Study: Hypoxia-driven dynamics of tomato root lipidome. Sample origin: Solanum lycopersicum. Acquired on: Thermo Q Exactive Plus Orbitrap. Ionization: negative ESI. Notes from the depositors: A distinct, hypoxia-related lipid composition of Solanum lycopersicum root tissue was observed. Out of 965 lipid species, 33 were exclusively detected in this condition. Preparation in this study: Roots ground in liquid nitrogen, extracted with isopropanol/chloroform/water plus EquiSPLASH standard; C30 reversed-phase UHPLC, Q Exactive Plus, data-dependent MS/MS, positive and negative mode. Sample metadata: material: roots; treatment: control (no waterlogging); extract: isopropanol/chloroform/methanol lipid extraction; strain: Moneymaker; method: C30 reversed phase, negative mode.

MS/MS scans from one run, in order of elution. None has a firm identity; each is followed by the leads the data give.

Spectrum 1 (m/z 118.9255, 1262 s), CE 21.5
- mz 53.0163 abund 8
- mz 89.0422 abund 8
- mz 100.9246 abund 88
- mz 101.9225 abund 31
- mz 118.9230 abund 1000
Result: Likely inorganic or metal-containing ion. Estimated probability 0.80. The spectrum may be mixed.

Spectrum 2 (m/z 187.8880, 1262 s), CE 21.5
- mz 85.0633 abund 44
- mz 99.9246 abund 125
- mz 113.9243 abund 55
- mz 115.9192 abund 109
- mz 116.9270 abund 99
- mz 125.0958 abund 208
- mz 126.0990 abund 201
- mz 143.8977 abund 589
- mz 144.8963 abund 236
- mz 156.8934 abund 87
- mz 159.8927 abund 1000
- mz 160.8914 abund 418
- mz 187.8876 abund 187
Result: Likely inorganic or metal-containing ion. Estimated probability 0.80.

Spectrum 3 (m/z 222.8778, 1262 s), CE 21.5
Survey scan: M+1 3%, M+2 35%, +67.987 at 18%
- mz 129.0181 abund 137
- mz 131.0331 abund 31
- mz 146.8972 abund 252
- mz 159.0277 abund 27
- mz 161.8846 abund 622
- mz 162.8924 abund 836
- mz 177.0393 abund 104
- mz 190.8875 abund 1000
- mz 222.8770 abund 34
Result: Likely inorganic or metal-containing ion. Estimated probability 0.80.

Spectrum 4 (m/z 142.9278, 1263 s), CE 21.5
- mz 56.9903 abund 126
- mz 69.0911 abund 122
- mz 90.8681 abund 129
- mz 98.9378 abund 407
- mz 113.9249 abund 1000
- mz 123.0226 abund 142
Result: Likely inorganic or metal-containing ion. Estimated probability 0.65. The spectrum may be mixed.

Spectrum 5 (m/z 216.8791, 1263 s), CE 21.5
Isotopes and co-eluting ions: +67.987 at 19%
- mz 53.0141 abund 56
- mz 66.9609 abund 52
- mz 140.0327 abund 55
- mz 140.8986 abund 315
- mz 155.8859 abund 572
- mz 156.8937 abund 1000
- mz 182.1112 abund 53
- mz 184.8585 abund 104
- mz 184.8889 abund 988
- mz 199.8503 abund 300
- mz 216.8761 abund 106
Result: Likely inorganic or metal-containing ion. Estimated probability 0.80.

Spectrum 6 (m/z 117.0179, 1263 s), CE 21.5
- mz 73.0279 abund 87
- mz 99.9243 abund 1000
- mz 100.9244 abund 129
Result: Likely inorganic or metal-containing ion. Estimated probability 0.80. The spectrum may be mixed.

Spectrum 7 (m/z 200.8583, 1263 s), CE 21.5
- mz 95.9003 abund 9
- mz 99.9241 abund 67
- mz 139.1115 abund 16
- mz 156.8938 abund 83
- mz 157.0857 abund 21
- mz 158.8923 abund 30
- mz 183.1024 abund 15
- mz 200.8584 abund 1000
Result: Likely inorganic or metal-containing ion. Estimated probability 0.80. The spectrum may be mixed.

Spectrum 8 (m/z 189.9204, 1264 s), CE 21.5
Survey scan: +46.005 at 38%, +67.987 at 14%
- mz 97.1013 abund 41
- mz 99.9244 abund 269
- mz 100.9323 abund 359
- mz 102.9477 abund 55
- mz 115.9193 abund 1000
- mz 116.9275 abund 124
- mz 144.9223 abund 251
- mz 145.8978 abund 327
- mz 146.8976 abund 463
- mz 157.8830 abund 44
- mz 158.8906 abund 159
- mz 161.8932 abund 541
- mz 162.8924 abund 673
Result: Likely inorganic or metal-containing ion. Estimated probability 0.80.

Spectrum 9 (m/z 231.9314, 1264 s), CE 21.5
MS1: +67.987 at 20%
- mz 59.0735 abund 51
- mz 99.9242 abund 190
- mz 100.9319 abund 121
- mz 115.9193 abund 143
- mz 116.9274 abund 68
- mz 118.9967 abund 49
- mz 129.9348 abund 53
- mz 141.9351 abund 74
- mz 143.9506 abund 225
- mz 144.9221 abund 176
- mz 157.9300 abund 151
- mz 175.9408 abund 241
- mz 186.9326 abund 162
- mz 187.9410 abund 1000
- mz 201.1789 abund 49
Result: Likely inorganic or metal-containing ion. Estimated probability 0.80.

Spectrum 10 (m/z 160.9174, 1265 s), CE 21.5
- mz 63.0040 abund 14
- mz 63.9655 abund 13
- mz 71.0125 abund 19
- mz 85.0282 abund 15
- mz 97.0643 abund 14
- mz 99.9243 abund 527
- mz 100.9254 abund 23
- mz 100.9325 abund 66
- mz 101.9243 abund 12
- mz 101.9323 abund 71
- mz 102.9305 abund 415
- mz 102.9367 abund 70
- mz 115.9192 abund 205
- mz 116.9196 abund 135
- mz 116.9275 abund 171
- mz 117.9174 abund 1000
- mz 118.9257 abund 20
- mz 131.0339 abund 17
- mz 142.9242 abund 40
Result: Likely inorganic or metal-containing ion. Estimated probability 0.80. The spectrum may be mixed.

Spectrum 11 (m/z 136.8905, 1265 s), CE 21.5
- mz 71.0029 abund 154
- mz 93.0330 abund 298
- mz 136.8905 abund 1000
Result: Likely inorganic or metal-containing ion. A better scan would help confirm this. Estimated probability 0.78. The spectrum may be mixed.

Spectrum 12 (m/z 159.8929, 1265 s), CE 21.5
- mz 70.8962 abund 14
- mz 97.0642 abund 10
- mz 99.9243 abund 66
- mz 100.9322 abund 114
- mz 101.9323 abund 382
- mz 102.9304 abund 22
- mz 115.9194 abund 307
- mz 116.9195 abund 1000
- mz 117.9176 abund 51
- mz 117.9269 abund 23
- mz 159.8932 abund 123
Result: Likely inorganic or metal-containing ion. Estimated probability 0.80. The spectrum may be mixed.

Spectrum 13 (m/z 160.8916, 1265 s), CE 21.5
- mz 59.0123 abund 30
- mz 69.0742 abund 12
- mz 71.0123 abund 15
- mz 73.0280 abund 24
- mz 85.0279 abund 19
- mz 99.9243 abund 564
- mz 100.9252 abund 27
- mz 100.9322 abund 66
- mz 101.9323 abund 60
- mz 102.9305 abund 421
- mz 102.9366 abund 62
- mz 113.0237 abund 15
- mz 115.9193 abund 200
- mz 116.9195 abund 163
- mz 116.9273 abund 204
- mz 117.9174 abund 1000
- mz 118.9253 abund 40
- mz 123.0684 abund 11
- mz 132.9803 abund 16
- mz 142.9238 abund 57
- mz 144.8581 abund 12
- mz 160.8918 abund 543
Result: Likely inorganic or metal-containing ion. Estimated probability 0.80. The spectrum may be mixed.

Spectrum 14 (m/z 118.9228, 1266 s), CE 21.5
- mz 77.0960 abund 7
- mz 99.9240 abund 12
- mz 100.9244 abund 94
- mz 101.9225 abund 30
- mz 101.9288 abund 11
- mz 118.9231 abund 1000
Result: Likely inorganic or metal-containing ion. Estimated probability 0.80. The spectrum may be mixed.

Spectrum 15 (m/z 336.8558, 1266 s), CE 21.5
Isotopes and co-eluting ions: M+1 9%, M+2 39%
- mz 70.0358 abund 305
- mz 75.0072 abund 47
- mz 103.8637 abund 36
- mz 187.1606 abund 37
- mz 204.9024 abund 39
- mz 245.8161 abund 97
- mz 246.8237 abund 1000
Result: Likely inorganic or metal-containing ion. Estimated probability 0.80.

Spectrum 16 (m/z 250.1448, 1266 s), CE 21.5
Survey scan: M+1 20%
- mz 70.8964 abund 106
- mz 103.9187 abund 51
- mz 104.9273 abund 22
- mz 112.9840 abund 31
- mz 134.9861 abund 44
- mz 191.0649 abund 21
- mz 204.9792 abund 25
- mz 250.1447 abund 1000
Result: Likely inorganic or metal-containing ion. Estimated probability 0.80.

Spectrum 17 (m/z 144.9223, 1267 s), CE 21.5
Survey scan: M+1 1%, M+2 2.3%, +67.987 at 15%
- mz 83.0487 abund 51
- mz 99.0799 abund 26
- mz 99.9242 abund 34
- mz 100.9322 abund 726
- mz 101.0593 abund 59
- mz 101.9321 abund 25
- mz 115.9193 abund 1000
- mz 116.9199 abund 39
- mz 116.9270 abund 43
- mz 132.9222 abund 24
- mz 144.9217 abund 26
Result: Likely inorganic or metal-containing ion. Estimated probability 0.80.

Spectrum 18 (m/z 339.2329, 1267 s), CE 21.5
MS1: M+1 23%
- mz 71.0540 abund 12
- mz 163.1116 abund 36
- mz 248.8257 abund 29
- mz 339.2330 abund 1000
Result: Best ion formula, uncertain: C23H31O2-.

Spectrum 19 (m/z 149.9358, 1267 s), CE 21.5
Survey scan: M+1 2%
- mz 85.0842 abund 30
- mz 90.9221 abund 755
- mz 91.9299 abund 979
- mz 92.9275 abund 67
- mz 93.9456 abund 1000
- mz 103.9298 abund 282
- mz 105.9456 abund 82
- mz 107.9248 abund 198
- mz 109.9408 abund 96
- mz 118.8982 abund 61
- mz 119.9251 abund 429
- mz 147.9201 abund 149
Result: Likely inorganic or metal-containing ion. Estimated probability 0.80.
